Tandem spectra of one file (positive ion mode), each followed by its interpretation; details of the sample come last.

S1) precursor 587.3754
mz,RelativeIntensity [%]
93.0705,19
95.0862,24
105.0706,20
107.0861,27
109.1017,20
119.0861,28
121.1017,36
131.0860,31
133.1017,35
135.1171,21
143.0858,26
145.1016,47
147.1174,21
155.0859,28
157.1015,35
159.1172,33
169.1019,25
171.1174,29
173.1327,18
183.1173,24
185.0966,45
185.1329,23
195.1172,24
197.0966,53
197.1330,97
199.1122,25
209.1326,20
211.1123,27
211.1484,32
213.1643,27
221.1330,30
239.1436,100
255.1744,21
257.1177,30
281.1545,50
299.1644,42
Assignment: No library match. Formula: undetermined. By mass alone: 173.1327 C13H17+, 171.1174 C13H15+, 169.1019 C13H13+, 157.1015 C12H13+, 155.0859 C12H11+, 143.0858 C11H11+, 131.0860 C10H11+, 119.0861 C9H11+, 109.1017 C8H13+, 107.0861 C8H11+, 105.0706 C8H9+, 95.0862 C7H11+, 93.0705 C7H9+. Retention time: 5.7 min.

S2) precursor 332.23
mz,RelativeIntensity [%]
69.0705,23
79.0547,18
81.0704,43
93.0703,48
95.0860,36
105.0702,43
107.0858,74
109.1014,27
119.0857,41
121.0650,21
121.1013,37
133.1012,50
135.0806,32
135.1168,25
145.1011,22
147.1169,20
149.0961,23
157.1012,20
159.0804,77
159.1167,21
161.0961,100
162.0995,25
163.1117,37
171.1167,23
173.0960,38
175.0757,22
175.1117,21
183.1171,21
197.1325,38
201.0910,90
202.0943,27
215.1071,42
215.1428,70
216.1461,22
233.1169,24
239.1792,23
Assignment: Ion C21H31O3+, likely [M+H]+ of C21H30O3; structure open. The selected precursor is its M+1 isotope peak. Retention time: 5.9 min.

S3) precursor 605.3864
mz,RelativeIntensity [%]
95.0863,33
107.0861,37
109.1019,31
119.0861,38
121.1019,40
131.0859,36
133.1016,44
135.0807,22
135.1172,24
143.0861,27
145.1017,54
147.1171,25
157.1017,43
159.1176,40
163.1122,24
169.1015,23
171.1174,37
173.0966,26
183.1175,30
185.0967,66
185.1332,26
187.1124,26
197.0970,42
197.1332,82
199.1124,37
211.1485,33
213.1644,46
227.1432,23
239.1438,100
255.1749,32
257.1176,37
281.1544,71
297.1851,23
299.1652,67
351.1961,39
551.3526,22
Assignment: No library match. Formula: undetermined. By mass alone: 171.1174 C13H15+, 169.1015 C13H13+, 163.1122 C11H15O+, 157.1017 C12H13+, 143.0861 C11H11+, 135.0807 C9H11O+, 131.0859 C10H11+, 119.0861 C9H11+, 109.1019 C8H13+, 107.0861 C8H11+, 95.0863 C7H11+. Retention time: 5.7 min.

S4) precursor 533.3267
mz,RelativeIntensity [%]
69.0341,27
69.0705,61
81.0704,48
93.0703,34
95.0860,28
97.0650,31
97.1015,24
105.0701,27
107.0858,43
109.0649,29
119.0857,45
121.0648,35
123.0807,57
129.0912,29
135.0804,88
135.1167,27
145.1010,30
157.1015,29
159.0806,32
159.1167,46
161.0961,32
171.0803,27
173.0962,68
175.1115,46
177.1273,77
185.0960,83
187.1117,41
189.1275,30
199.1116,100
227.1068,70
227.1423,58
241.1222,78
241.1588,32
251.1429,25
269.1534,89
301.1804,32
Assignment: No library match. Formula: undetermined. By mass alone: 157.1015 C12H13+, 135.0804 C9H11O+, 129.0912 C7H13O2+, 123.0807 C8H11O+, 121.0648 C8H9O+, 119.0857 C9H11+, 109.0649 C7H9O+, 107.0858 C8H11+, 105.0701 C8H9+, 97.1015 C7H13+, 97.0650 C6H9O+, 95.0860 C7H11+, 93.0703 C7H9+, 81.0704 C6H9+, 69.0705 C5H9+, 69.0341 C4H5O+. Retention time: 5.9 min.

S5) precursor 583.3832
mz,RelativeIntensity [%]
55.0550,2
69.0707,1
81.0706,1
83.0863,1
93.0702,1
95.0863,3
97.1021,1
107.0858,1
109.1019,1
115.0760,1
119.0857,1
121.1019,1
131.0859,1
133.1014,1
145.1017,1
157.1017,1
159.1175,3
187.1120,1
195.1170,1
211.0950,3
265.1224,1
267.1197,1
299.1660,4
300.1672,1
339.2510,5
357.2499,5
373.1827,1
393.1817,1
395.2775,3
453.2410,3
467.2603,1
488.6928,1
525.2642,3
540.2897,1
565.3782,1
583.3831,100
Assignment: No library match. Formula: undetermined. By mass alone: 157.1017 C12H13+, 131.0859 C10H11+, 119.0857 C9H11+, 115.0760 C6H11O2+, 109.1019 C8H13+, 107.0858 C8H11+, 95.0863 C7H11+, 93.0702 C7H9+, 83.0863 C6H11+, 81.0706 C6H9+. Retention time: 5.8 min.

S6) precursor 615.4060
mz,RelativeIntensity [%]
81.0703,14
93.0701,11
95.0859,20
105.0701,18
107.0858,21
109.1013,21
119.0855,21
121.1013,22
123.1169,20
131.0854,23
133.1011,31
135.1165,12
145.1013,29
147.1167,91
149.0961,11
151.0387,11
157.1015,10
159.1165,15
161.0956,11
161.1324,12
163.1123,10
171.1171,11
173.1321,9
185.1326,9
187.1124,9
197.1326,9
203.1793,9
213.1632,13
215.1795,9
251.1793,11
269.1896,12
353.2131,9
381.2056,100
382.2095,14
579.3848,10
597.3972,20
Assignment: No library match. Formula: undetermined. By mass alone: 173.1321 C13H17+, 171.1171 C13H15+, 163.1123 C11H15O+, 161.1324 C12H17+, 157.1015 C12H13+, 149.0961 C10H13O+, 131.0854 C10H11+, 123.1169 C9H15+, 119.0855 C9H11+, 109.1013 C8H13+, 107.0858 C8H11+, 105.0701 C8H9+, 95.0859 C7H11+, 93.0701 C7H9+, 81.0703 C6H9+. Retention time: 5.9 min.

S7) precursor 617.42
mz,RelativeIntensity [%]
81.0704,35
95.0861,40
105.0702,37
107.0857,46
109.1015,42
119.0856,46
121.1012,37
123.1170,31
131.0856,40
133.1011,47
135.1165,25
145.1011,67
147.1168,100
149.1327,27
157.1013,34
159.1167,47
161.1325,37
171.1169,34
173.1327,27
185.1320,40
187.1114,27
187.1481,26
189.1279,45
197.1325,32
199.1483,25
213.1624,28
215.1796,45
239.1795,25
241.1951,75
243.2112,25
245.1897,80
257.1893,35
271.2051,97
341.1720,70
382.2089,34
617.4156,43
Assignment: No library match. Formula: undetermined. By mass alone: 173.1327 C13H17+, 171.1169 C13H15+, 161.1325 C12H17+, 157.1013 C12H13+, 149.1327 C11H17+, 131.0856 C10H11+, 123.1170 C9H15+, 119.0856 C9H11+, 109.1015 C8H13+, 107.0857 C8H11+, 105.0702 C8H9+, 95.0861 C7H11+, 81.0704 C6H9+. Retention time: 5.9 min.

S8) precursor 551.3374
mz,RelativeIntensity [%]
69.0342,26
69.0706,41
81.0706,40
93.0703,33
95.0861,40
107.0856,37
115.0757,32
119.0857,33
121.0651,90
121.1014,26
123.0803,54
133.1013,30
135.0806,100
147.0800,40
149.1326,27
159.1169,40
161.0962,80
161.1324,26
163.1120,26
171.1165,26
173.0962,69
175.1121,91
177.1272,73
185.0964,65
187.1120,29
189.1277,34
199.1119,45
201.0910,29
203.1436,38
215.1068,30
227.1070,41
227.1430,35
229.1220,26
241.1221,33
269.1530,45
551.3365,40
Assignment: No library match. Formula: undetermined. By mass alone: 171.1165 C13H15+, 163.1120 C11H15O+, 161.1324 C12H17+, 149.1326 C11H17+, 135.0806 C9H11O+, 123.0803 C8H11O+, 121.0651 C8H9O+, 119.0857 C9H11+, 115.0757 C6H11O2+, 107.0856 C8H11+, 95.0861 C7H11+, 93.0703 C7H9+, 81.0706 C6H9+, 69.0706 C5H9+, 69.0342 C4H5O+. Retention time: 5.9 min.

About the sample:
Source: Euphorbiaceae
MS platform: Q-Exactive Plus
Preparation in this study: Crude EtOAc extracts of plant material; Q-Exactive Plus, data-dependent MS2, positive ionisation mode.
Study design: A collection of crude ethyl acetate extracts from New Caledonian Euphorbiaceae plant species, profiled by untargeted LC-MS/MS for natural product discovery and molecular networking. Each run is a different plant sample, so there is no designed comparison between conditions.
Material: plant crude extract
Extract: ethyl acetate
Setting: New Caledonia
Method: Q-Exactive Plus, ddMS2, positive mode
Title: New Caledonian Euphorbiaceae part1
Repository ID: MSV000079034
